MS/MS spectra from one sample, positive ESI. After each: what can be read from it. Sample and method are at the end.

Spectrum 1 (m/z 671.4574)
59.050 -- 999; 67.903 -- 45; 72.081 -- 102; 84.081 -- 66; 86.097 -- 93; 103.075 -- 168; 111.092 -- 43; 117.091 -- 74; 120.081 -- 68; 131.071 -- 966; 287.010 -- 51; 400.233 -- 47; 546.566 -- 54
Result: Tentative composition C33H67O13+. Another ion of the same compound would help confirm this. Confidence 0.60. Observed at 5.6 min.
Assigned peaks: 59.050 C3H7O+ | 103.075 C5H11O2+ | 117.091 C6H13O2+ | 131.071 C6H11O3+

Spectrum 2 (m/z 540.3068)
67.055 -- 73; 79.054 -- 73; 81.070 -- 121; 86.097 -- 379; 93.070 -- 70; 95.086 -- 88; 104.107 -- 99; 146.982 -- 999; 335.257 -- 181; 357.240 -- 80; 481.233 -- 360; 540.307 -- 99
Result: A weak lead: LPC 18:3, C26H48NO7P, [M+Na]+. Confidence 0.64. Observed at 5.6 min.
Assigned peaks: 67.055 C5H7+ | 79.054 C6H7+ | 81.070 C6H9+ | 86.097 C5H12N+ | 93.070 C7H9+ | 95.086 C7H11+ | 104.107 C5H14NO+ | 146.982 C2H5NaO4P+ | 481.233 C23H39NaO7P+ | 540.307 C26H48NNaO7P+ precursor

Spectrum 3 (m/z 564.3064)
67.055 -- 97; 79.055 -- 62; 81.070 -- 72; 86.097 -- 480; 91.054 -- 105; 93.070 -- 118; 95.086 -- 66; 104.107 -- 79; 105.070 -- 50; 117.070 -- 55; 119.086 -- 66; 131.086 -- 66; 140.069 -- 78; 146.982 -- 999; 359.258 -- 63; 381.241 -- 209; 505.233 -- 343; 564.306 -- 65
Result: Likely the lipid LPC 20:5 (C28H48NO7P, [M+Na]+). Confidence 0.81. Observed at 5.7 min.
Assigned peaks: 67.055 C5H7+ | 79.055 C6H7+ | 81.070 C6H9+ | 86.097 C5H12N+ | 91.054 C7H7+ | 93.070 C7H9+ | 95.086 C7H11+ | 104.107 C5H14NO+ | 105.070 C8H9+ | 117.070 C9H9+ | 119.086 C9H11+ | 131.086 C10H11+ | 140.069 C5H11NNaO2+ | 146.982 C2H5NaO4P+ | 359.258 C23H35O3+ | 505.233 C25H39NaO7P+ | 564.306 C28H48NNaO7P+ precursor

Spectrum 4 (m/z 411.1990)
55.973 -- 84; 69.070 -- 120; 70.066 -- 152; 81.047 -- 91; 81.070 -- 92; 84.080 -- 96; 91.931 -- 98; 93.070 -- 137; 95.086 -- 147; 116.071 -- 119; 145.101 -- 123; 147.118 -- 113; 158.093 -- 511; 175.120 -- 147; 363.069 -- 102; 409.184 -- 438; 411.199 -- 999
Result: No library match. No formula scored well. Small ions: 147.118 C11H15+, 145.101 C11H13+, 116.071 C5H10NO2+, 95.086 C7H11+, 93.070 C7H9+, 84.080 C5H10N+, 81.070 C6H9+, 70.066 C4H8N+, 69.070 C5H9+. Commonly read as 84.080 (lysine or pipecolate immonium), 70.066 (proline immonium), though other structures fit. Observed at 5.7 min.

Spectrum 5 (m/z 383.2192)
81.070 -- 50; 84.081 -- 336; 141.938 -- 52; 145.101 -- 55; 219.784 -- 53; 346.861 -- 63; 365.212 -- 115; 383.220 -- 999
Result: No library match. No formula scored well. Small ions: 145.101 C11H13+, 84.081 C5H10N+, 81.070 C6H9+. Commonly read as 84.081 (lysine or pipecolate immonium), though other structures fit. Observed at 5.7 min.

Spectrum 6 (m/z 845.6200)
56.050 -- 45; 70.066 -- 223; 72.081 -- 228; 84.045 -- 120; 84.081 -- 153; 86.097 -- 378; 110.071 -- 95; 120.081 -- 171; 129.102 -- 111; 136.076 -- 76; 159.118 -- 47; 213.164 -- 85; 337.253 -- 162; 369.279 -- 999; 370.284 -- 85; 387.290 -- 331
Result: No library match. No formula scored well. Small ions: 136.076 C8H10NO+, 120.081 C8H10N+, 110.071 C5H8N3+, 86.097 C5H12N+, 84.081 C5H10N+, 84.045 C4H6NO+, 72.081 C4H10N+, 70.066 C4H8N+. Commonly read as 120.081 (phenylalanine immonium), 86.097 (leucine or isoleucine immonium), 84.081 (lysine or pipecolate immonium), though other structures fit. Observed at 5.7 min.

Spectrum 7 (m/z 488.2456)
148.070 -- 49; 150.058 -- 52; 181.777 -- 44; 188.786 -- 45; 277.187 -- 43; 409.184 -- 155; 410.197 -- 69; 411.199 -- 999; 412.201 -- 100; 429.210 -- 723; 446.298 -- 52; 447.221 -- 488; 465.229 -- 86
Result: Tentative composition C28H31FN5O2+. Another ion of the same compound would help confirm this. Confidence 0.52. Observed at 5.7 min.
Assigned peaks: 409.184 C26H22FN4+ | 411.199 C26H24FN4+ | 429.210 C26H26FN4O+ | 447.221 C26H28FN4O2+

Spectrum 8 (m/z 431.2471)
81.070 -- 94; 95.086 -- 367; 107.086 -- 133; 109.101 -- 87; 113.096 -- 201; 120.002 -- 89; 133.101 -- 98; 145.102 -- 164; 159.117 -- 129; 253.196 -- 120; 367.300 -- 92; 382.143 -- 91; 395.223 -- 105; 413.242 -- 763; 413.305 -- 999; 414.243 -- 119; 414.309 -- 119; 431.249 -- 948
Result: Tentative composition C28H32FN2O+. A better scan would help confirm this. Observed at 5.7 min.

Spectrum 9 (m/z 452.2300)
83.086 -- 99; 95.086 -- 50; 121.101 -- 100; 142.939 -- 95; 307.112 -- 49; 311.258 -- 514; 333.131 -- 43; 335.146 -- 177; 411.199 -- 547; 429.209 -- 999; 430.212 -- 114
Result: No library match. No formula scored well. Small ions: 121.101 C9H13+, 95.086 C7H11+, 83.086 C6H11+. Observed at 5.7 min.

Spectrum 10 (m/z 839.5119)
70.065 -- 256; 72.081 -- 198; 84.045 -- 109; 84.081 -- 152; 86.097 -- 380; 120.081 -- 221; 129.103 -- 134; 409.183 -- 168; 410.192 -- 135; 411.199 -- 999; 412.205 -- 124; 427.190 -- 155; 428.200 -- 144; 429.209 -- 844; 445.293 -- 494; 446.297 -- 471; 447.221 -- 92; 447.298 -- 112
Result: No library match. No formula scored well. Small ions: 120.081 C8H10N+, 86.097 C5H12N+, 84.081 C5H10N+, 84.045 C4H6NO+, 72.081 C4H10N+, 70.065 C4H8N+. Commonly read as 120.081 (phenylalanine immonium), 86.097 (leucine or isoleucine immonium), 84.081 (lysine or pipecolate immonium), though other structures fit. Observed at 5.7 min.

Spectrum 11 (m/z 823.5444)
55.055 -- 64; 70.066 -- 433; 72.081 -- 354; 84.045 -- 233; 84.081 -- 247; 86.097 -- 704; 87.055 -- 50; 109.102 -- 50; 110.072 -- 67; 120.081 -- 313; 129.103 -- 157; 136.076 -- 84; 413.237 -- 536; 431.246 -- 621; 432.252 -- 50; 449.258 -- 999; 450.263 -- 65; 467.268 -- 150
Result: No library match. No formula scored well. Small ions: 136.076 C8H10NO+, 120.081 C8H10N+, 110.072 C5H8N3+, 87.055 C3H7N2O+, 86.097 C5H12N+, 84.081 C5H10N+, 84.045 C4H6NO+, 72.081 C4H10N+, 70.066 C4H8N+, 55.055 C4H7+. Commonly read as 120.081 (phenylalanine immonium), 86.097 (leucine or isoleucine immonium), 84.081 (lysine or pipecolate immonium), though other structures fit. Observed at 5.7 min.

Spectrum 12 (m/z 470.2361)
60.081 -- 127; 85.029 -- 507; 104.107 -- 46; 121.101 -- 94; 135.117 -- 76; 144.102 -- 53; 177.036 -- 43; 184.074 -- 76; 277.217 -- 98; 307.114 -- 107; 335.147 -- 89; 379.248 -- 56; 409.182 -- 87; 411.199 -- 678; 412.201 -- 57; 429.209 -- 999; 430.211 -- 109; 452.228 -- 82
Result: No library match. Candidate ion formulas, none certain: C27H36NO4S+ (89% of fragment height). If C27H36NO4S+: fragment formulas: 452.228 C27H34NO3S+, 429.209 C25H33O4S+, 411.199 C25H31O3S+, 409.182 C25H29O3S+, 379.248 C26H35S+, 335.147 C22H23OS+, 307.114 C20H19OS+, 277.217 C18H29O2+, 144.102 C7H14NO2+, 135.117 C10H15+, 121.101 C9H13+, 104.107 C5H14NO+, 85.029 C4H5O2+, 60.081 C3H10N+. Observed at 5.7 min.

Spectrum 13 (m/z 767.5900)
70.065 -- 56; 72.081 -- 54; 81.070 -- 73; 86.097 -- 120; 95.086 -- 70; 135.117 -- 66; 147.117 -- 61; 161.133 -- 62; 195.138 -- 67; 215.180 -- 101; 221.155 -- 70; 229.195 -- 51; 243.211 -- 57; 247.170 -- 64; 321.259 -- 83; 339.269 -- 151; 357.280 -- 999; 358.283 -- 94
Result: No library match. No formula scored well. Small ions: 161.133 C12H17+, 147.117 C11H15+, 135.117 C10H15+, 95.086 C7H11+, 86.097 C5H12N+, 81.070 C6H9+, 72.081 C4H10N+, 70.065 C4H8N+. Observed at 5.8 min.

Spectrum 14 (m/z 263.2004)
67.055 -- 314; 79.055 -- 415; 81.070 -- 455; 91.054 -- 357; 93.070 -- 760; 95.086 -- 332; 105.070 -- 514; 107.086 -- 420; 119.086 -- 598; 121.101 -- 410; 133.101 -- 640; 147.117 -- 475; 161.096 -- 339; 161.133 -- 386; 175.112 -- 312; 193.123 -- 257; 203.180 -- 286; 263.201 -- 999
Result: A weak lead: FA 17:3;O, C17H28O3, [M+H-H2O]+. Confidence 0.69. Observed at 5.8 min.
Assigned peaks: 67.055 C5H7+ | 79.055 C6H7+ | 81.070 C6H9+ | 91.054 C7H7+ | 93.070 C7H9+ | 95.086 C7H11+ | 105.070 C8H9+ | 107.086 C8H11+ | 119.086 C9H11+ | 121.101 C9H13+ | 133.101 C10H13+ | 147.117 C11H15+ | 161.096 C11H13O+ | 161.133 C12H17+ | 175.112 C12H15O+ | 193.123 C12H17O2+ | 203.180 C15H23+ | 263.201 C17H27O2+ precursor

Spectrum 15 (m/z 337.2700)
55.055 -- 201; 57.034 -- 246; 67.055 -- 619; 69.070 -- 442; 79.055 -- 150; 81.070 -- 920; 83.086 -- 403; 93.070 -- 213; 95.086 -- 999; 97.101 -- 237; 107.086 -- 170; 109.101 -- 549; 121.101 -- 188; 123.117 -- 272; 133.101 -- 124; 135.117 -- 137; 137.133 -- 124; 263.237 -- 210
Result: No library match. No formula scored well. Small ions: 137.133 C10H17+, 135.117 C10H15+, 133.101 C10H13+, 123.117 C9H15+, 121.101 C9H13+, 109.101 C8H13+, 107.086 C8H11+, 97.101 C7H13+, 95.086 C7H11+, 93.070 C7H9+, 83.086 C6H11+, 81.070 C6H9+, 79.055 C6H7+, 69.070 C5H9+, 67.055 C5H7+, 57.034 C3H5O+, 55.055 C4H7+. Observed at 5.8 min.

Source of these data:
Organism or sample type: Mus musculus
Instrument: Q Exactive
Run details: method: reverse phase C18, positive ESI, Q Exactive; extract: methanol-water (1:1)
Data set: ABX 3D Mouse Plates 1-16
MassIVE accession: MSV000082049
